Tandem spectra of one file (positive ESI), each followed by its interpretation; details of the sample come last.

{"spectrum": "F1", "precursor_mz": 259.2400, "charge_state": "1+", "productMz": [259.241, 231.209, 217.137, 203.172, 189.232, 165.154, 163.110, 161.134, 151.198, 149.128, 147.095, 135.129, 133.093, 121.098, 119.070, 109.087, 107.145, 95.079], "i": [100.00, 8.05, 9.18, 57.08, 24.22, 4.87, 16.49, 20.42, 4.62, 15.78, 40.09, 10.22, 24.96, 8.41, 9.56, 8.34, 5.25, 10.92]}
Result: Mass differences fit C2H4 to 231.209. No formula scored well. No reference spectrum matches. Retention 28.6 min.

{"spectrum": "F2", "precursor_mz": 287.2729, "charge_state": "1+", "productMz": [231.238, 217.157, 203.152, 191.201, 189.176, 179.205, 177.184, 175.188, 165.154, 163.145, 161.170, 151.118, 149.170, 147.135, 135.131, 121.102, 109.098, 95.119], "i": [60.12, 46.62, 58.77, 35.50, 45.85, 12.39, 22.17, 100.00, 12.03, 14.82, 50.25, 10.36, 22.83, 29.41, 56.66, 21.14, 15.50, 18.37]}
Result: The ion is C21H35+. A better scan would help confirm this. Much of the strong signal is not assigned to this ion. Retention 28.6 min.

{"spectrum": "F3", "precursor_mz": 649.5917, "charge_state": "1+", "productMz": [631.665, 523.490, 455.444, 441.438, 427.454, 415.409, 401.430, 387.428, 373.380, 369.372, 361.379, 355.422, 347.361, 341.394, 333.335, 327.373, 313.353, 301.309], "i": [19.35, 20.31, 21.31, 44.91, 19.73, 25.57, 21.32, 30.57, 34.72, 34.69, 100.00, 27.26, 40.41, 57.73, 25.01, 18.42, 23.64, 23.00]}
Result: Ion formula probably C45H77O2+. A better scan would help confirm this. Much of the strong signal is not assigned to this ion. Retention 28.7 min.

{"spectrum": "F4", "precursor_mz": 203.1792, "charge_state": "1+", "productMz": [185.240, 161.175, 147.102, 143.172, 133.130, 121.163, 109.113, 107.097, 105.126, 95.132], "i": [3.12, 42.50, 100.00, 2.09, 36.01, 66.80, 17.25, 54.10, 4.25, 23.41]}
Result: Ion formula probably C15H23+. A better scan would help confirm this. Much of the strong signal is not assigned to this ion. Retention 28.7 min.

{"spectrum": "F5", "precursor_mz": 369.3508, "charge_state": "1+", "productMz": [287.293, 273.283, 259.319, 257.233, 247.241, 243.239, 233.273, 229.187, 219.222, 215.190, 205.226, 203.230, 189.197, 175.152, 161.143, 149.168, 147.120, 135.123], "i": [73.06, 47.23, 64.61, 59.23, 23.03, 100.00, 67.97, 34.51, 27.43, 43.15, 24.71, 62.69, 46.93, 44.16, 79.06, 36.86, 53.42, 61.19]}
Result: The ion is C27H45+. A better scan would help confirm this. Much of the strong signal is not assigned to this ion. Retention 28.7 min.

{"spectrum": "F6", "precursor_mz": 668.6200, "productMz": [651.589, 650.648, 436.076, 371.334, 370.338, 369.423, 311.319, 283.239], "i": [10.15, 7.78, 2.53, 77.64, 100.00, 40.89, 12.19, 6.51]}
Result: Ion formula probably C41H82NO5+. A better scan would help confirm this. Much of the strong signal is not assigned to this ion. Retention 28.7 min.

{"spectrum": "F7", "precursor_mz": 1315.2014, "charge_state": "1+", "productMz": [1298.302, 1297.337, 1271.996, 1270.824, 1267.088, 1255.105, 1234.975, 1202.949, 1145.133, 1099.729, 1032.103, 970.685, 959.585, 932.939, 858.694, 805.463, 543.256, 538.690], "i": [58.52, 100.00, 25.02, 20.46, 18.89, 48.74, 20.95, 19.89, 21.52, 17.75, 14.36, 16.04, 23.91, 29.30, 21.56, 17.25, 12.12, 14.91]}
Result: Ion formula probably C90H156NO4+. This ion alone may not settle the call. Much of the strong signal is not assigned to this ion. Retention 28.7 min.

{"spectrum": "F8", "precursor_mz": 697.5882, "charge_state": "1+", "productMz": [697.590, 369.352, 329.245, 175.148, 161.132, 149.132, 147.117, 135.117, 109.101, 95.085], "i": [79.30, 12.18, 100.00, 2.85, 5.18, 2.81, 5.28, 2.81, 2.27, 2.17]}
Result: Likely formula C47H78O2 ([M+Na]+, ion C47H78NaO2+). Class: Steroids and steroid derivatives. Confidence 0.95. Retention 28.8 min.
Annotated peaks: m/z 147.117 C11H15+; m/z 161.132 C12H17+; m/z 329.245 C20H34NaO2+; m/z 369.352 C27H45+; m/z 697.590 precursor

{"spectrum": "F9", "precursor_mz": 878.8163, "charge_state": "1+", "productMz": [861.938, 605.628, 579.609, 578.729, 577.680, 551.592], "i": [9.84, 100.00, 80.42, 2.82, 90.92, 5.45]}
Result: Ion formula probably C55H108NO6+. Retention 28.8 min.

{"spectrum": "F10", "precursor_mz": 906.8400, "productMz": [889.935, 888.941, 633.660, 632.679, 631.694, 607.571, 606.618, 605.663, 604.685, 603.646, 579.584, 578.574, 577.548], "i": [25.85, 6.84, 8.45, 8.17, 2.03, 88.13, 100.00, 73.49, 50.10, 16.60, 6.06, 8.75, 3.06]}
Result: Ion formula probably C57H110NO6+. What was isolated is the M+2 isotope of that ion. Retention 28.8 min.

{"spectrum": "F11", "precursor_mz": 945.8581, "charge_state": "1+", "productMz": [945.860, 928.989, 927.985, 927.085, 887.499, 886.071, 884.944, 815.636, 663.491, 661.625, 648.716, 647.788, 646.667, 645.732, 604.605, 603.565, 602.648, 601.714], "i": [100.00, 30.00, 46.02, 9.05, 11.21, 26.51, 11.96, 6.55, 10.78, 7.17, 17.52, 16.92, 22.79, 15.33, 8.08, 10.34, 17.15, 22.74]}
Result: Ion formula probably C59H113N2O6+. This ion alone may not settle the call. Retention 28.8 min.

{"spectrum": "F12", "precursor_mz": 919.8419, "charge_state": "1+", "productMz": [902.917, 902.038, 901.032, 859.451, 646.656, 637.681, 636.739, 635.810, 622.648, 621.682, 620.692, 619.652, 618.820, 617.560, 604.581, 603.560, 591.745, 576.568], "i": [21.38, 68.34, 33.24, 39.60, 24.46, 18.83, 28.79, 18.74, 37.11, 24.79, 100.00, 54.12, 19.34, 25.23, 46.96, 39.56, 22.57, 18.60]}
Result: Ion formula probably C57H111N2O6+. This ion alone may not settle the call. Retention 28.9 min.

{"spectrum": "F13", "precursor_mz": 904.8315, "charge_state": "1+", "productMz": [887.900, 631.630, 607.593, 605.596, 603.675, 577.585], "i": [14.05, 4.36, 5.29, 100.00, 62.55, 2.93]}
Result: Ion formula probably C57H110NO6+. Retention 28.9 min.

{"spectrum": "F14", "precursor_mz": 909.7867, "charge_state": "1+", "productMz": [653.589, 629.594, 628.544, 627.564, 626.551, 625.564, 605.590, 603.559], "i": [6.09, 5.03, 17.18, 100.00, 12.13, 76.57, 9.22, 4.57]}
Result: The ion is C57H106NaO6+. A better scan would help confirm this. Retention 28.9 min.

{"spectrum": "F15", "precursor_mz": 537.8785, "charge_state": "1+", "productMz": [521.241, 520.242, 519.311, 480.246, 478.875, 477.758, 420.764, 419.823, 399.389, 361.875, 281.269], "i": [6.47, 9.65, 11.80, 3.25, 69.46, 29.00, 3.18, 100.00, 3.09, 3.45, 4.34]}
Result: Likely inorganic or metal-containing ion. A better scan would help confirm this. Confidence 0.75. Retention 29.0 min.

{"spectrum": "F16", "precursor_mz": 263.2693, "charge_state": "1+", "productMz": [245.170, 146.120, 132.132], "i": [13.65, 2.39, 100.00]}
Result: Ion formula probably C14H35N2O2+. A better scan would help confirm this. Much of the strong signal is not assigned to this ion. Retention 29.0 min.

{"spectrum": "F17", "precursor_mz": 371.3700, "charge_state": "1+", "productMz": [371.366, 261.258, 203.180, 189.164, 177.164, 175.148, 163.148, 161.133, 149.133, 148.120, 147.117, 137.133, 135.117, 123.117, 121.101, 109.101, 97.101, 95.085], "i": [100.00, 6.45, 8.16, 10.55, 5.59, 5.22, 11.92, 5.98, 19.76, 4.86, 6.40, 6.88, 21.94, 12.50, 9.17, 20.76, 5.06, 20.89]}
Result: Low-mass fragments fit 163.148 C12H19+, 161.133 C12H17+, 149.133 C11H17+, 147.117 C11H15+, 137.133 C10H17+, 135.117 C10H15+, 123.117 C9H15+, 121.101 C9H13+, 109.101 C8H13+, 97.101 C7H13+, 95.085 C7H11+. Candidate ion formulas, none certain: C24H51S+ 0.30. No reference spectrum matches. Retention 29.1 min.

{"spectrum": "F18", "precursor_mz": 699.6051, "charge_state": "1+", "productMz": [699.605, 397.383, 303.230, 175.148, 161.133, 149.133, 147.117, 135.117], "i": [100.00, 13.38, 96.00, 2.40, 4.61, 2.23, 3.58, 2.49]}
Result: [M+Na]+ of C47H80O2; probably SE 29:1/18:2, CCCCCC=CCC=CCCCCCCCC(=O)OC1CCC2(C)C(=CCC3C2CCC2(C)C(C(C)CCC(CC)C(C)C)CCC32)C1 or a near isomer. Confidence 0.79. Retention 29.2 min.
Chance of each structure for C47H80O2 [M+Na]+: 79% SE 29:1/18:2, CCCCCC=CCC=CCCCCCCCC(=O)OC1CCC2(C)C(=CCC3C2CCC2(C)C(C(C)CCC(CC)C(C)C)CCC32)C1; 21% none of these
Annotated peaks: m/z 161.133 C12H17+; m/z 303.230 C18H32NaO2+; m/z 397.383 C29H49+; m/z 699.605 precursor

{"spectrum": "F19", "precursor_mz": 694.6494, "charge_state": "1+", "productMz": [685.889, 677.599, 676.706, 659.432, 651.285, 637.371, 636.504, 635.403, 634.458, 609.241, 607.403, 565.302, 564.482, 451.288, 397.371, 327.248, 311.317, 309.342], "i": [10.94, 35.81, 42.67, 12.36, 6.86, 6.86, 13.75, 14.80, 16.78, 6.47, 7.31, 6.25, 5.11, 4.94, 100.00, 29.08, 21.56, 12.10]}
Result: Ion formula probably C47H84NO2+. Retention 29.2 min.

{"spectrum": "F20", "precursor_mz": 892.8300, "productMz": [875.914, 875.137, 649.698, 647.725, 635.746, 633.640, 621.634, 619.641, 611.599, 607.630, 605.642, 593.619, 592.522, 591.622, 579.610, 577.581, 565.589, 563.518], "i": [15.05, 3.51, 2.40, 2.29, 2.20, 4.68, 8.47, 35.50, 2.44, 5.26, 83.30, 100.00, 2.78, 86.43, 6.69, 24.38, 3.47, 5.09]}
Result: Ion formula probably C56H110NO6+. Retention 29.3 min.

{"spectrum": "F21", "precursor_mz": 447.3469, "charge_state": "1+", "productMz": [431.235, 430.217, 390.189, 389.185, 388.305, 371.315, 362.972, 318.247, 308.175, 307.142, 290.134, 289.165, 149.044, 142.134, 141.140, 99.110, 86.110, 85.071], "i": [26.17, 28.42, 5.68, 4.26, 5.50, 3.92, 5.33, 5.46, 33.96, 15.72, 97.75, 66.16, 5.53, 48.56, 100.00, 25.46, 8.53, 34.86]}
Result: Ion formula probably C28H47O4+. A better scan would help confirm this. Much of the strong signal is not assigned to this ion. Retention 29.3 min.

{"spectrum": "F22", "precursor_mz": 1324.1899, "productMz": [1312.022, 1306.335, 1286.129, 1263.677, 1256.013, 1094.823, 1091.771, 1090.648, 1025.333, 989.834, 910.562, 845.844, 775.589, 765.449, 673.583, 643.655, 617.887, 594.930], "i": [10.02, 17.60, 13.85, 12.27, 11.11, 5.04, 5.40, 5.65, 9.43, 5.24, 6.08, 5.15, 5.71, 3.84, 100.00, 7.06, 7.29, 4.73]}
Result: The ion is C90H156NaO4+. This ion alone may not settle the call. Much of the strong signal is not assigned to this ion. Retention 29.4 min.

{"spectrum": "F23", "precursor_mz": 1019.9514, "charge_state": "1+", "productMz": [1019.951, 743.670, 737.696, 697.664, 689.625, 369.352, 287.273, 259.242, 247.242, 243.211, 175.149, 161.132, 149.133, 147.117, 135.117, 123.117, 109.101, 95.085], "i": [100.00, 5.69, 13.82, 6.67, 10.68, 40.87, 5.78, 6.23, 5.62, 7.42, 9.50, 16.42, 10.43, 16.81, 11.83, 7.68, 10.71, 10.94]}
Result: Likely formula C72H122O2 ([M+H]+, ion C72H123O2+). A better scan would help confirm this. Confidence 0.71. Retention 29.4 min.
Chance of each structure for C72H122O2 [M+H]+: 25% CC(C)CCCC(C)C1CCC2C3CC=C4CC(CCCCCCCCC=CCCCCCCCC(=O)OC5CCC6(C)C(=CCC7C6CCC6(C)C(C(C)CCCC(C)C)CCC76)C5)CCC4(C)C3CCC12C; 75% none of these
Annotated peaks: m/z 95.085 C7H11+; m/z 109.101 C8H13+; m/z 123.117 C9H15+; m/z 135.117 C10H15+; m/z 147.117 C11H15+; m/z 149.133 C11H17+; m/z 161.132 C12H17+; m/z 175.149 C13H19+; m/z 243.211 C18H27+; m/z 247.242 C18H31+; m/z 259.242 C19H31+; m/z 287.273 C21H35+; m/z 369.352 C27H45+; m/z 689.625 C48H81O2+; m/z 697.664 C51H85+; m/z 737.696 C54H89+; m/z 743.670 C52H87O2+; m/z 1019.951 precursor

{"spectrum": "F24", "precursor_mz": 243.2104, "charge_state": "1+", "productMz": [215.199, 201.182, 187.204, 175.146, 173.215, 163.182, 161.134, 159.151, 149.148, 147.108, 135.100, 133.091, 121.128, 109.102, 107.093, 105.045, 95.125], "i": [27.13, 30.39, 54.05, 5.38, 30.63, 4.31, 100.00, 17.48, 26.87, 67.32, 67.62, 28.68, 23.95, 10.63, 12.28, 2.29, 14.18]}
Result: The ion is C18H27+. A better scan would help confirm this. Much of the strong signal is not assigned to this ion. Retention 29.4 min.

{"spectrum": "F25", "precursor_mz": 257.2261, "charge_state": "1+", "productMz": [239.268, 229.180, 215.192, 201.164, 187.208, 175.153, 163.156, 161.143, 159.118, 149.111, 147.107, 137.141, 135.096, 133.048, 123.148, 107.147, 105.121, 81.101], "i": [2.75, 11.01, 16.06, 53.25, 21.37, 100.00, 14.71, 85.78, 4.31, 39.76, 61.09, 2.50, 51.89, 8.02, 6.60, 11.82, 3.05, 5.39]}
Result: Mass differences fit C4H8 to 201.164. No formula scored well. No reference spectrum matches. Retention 29.4 min.

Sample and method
Organism or sample type: Homo sapiens
Acquired on: LTQ Velos ETD
Method: LC-MS/MS lipidomics, positive mode
Material: blood plasma
Clinical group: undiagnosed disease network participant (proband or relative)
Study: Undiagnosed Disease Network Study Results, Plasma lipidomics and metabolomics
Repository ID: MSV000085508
